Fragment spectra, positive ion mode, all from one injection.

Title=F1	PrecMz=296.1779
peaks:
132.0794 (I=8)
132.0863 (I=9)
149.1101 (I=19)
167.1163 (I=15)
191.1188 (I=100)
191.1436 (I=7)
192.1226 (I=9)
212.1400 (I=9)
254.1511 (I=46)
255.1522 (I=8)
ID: Ion C18H22N3O+, likely [M+H]+ of C18H21N3O; structure open. Estimated probability 0.80. Observed at 385 s.
Annotated peaks: 191.1436 = C13H19O+; 191.1188 = C11H15N2O+; 167.1163 = C9H15N2O+; 132.0794 = C9H10N+

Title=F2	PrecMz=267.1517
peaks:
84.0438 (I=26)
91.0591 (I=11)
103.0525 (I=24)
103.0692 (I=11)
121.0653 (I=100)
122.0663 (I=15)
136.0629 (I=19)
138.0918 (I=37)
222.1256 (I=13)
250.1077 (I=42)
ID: Tentative composition C17H19N2O+. Estimated probability 0.57. Observed at 386 s.
Annotated peaks: 222.1256 = C16H16N+; 138.0918 = C8H12NO+; 121.0653 = C8H9O+; 103.0525 = C8H7+; 84.0438 = C4H6NO+

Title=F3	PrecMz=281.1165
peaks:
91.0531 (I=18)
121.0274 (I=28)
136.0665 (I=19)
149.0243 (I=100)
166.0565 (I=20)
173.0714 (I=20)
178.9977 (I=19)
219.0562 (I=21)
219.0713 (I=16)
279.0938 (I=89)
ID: No formula scored well. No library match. Observed at 391 s.

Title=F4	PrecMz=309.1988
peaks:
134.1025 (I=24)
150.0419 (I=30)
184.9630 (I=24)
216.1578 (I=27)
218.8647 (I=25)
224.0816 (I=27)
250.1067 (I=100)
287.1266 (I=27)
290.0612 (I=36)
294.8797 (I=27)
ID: No formula scored well. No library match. Observed at 404 s.

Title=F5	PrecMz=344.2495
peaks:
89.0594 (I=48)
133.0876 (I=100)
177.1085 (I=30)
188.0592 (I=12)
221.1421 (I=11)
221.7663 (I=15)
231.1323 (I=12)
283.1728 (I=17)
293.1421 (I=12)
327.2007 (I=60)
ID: Low-mass fragments fit 89.0594 C4H9O2+. Commonly read as 89.0594 (polyethylene glycol unit), though other structures fit. No formula scored well. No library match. Observed at 417 s.

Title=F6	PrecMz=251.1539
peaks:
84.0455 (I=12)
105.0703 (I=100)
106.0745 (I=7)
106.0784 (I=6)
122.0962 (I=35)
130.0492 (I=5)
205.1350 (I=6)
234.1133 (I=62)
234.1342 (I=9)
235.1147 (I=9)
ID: Low-mass fragments fit 84.0455 C4H6NO+. Tentative formulas, best first: C12H19N4O2+ (score 0.08, explains 72%). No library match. Observed at 426 s.

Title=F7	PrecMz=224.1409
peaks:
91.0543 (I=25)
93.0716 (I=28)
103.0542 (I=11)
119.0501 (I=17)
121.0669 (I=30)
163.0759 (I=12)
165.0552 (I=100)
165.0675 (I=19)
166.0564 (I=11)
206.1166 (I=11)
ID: Mass differences fit C3H9N to 165.0675. Low-mass fragments fit 93.0716 C7H9+. Tentative formulas, best first: C11H18N3O2+ (score 0.22, explains 59%). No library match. Observed at 428 s.

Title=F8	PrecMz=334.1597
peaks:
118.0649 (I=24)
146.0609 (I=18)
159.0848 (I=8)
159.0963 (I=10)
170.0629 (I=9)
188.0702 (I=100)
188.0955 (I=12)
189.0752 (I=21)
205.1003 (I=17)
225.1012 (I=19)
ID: Tentative formulas, best first: C17H24N3O2S+ (score 0.14, explains 96%). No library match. Observed at 430 s.

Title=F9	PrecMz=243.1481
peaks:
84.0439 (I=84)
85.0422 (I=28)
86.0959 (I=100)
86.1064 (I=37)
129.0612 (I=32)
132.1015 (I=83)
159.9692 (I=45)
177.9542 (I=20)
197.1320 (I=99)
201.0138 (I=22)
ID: [M+Na]+ of C13H20N2O; best candidate, uncertain: prilocaine, CCCNC(C)C(=O)Nc1ccccc1C. Some main peaks are unassigned, so the spectrum may be mixed. Observed at 430 s.

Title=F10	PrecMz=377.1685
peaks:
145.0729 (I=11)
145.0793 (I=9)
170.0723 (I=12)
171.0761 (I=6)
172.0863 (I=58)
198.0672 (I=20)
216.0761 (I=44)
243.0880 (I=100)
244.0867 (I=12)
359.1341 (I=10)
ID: Tentative formulas, best first: C18H25N4O3S+ (score 0.10, explains 100%). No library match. Observed at 435 s.

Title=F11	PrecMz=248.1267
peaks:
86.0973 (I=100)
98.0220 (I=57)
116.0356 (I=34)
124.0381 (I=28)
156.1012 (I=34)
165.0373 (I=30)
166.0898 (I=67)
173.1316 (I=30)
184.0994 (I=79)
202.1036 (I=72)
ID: Low-mass fragments fit 86.0973 C5H12N+. Commonly read as 86.0973 (leucine or isoleucine immonium), though other structures fit. No formula scored well. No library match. Observed at 446 s.

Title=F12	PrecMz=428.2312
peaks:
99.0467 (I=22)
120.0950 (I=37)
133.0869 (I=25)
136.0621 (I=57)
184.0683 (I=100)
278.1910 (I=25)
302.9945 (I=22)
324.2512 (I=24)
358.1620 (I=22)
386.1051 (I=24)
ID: No formula scored well. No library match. Observed at 455 s.

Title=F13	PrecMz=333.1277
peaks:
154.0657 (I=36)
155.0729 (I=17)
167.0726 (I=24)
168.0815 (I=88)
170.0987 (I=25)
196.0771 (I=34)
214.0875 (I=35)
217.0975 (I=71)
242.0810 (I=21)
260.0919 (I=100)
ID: Reads as calcium adduct ion (CaC16H23NO4+). Estimated probability 0.51. Observed at 457 s.

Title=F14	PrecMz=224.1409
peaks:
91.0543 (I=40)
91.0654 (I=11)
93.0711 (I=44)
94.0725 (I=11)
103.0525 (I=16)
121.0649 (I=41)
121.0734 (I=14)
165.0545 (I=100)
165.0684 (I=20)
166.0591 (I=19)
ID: Low-mass fragments fit 93.0711 C7H9+. Tentative formulas, best first: C11H18N3O2+ (score 0.12, explains 59%). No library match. Observed at 464 s.

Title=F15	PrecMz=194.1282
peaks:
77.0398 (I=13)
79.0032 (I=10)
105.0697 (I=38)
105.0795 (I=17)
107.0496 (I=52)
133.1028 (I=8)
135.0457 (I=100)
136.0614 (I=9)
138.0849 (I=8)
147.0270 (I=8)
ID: Tentative composition C10H16N3O+. The call may need more than this one scan. Observed at 512 s.
